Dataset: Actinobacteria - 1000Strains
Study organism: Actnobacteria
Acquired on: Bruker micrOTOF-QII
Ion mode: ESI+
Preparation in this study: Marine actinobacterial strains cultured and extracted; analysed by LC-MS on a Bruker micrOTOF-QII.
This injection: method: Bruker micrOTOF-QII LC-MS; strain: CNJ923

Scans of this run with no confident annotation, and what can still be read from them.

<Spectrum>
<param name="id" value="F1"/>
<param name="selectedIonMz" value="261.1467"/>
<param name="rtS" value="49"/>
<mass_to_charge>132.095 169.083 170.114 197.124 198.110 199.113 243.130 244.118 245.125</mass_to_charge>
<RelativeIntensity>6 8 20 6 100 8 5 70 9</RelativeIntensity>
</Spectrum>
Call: Best ion formula, uncertain: C11H21N2O5+.

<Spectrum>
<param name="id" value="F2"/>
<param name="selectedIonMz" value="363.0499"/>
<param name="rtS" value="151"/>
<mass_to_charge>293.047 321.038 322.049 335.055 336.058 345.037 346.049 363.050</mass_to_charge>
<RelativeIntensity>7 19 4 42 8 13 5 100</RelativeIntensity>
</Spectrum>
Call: Best ion formula, uncertain: C20H11O7+.
Peaks: m/z 293.047 C17H9O5+ (loss of C3H2O2) | m/z 335.055 C19H11O6+ (loss of CO) | m/z 363.050 precursor

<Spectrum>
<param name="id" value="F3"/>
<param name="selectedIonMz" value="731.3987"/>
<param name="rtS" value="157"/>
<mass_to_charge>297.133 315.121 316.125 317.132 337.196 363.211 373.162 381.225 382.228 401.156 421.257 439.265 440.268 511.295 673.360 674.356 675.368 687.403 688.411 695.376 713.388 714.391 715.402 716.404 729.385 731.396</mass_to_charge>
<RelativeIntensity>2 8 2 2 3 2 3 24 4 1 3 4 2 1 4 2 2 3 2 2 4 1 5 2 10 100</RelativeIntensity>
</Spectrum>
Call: Best ion formula, uncertain: C38H60NaO12+.
Peaks: m/z 687.403 C37H60NaO10+ (loss of CO2) | m/z 713.388 C38H58NaO11+ (loss of H2O) | m/z 731.396 precursor

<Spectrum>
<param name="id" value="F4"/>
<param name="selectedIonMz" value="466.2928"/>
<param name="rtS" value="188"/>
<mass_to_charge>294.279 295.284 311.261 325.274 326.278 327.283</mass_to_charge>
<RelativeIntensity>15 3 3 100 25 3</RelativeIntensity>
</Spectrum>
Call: Tentatively the lipid LPE 17:1 (C22H44NO7P, [M+H]+).
Peaks: m/z 294.279 C19H36NO+ | m/z 325.274 C20H37O3+

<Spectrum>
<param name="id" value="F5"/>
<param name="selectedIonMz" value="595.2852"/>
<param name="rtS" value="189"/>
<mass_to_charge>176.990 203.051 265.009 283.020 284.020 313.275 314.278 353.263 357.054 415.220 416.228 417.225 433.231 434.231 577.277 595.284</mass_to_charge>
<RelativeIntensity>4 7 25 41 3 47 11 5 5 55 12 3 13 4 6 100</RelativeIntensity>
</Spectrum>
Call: Likely the lipid LPI 16:0 (C25H49O12P, [M+Na]+).
Peaks: m/z 313.275 C19H37O3+ | m/z 357.054 C9H19NaO11P+ | m/z 415.220 C19H37NaO6P+ | m/z 433.231 C19H39NaO7P+ | m/z 577.277 C25H47NaO11P+ (loss of H2O) | m/z 595.284 precursor

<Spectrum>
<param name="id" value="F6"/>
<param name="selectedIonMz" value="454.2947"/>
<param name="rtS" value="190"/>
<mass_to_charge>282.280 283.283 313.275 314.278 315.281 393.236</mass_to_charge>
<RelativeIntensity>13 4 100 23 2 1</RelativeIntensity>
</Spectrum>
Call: Likely the lipid LPE 16:0 (C21H44NO7P, [M+H]+).
Peaks: m/z 282.280 C18H36NO+ | m/z 313.275 C19H37O3+

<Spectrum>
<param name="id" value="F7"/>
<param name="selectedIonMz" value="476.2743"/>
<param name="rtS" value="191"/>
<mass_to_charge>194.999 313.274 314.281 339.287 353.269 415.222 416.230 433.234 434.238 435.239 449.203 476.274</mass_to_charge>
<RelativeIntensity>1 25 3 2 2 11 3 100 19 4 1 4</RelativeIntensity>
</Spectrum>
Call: Tentatively the lipid LPE 16:0 (C21H44NO7P, [M+Na]+).
Peaks: m/z 313.274 C19H37O3+ | m/z 415.222 C19H37NaO6P+ (loss of C2H7NO) | m/z 433.234 C19H39NaO7P+ (loss of C2H5N) | m/z 476.274 precursor

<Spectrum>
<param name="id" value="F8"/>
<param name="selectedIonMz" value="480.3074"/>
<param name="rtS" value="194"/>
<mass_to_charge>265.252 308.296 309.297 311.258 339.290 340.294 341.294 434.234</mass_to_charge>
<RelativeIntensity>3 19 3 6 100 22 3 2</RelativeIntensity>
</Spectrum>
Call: Ion C23H47NO7P+, likely [M+H]+ of C23H46NO7P; structure open. A better scan would help confirm this.
Peaks: m/z 308.296 C20H38NO+ | m/z 311.258 C19H35O3+ | m/z 339.290 C21H39O3+

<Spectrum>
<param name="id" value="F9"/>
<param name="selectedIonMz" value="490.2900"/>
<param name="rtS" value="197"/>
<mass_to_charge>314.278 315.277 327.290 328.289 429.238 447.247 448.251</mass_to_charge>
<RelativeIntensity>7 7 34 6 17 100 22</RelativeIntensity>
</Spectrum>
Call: Tentatively the lipid LPE 17:0 (C22H46NO7P, [M+Na]+).
Peaks: m/z 327.290 C20H39O3+ | m/z 429.238 C20H39NaO6P+ (loss of C2H7NO) | m/z 447.247 C20H41NaO7P+ (loss of C2H5N)

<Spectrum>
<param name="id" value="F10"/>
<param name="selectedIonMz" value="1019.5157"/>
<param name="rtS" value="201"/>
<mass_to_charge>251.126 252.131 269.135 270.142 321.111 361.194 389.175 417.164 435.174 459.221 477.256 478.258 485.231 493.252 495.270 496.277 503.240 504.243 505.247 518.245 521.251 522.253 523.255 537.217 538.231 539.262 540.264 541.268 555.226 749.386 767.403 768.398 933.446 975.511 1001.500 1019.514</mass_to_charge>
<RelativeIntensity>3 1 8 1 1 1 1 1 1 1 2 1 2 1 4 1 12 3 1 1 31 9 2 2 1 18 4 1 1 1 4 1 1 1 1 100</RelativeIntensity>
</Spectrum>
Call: Best ion formula, uncertain: C58H76NaO14+.

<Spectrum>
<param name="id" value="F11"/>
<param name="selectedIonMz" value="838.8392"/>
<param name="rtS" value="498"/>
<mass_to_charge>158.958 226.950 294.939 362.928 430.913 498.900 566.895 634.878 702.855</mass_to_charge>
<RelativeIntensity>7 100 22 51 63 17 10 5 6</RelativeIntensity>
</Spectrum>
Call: Reads as salt cluster ion (C9H8O17F12P2Na7+).
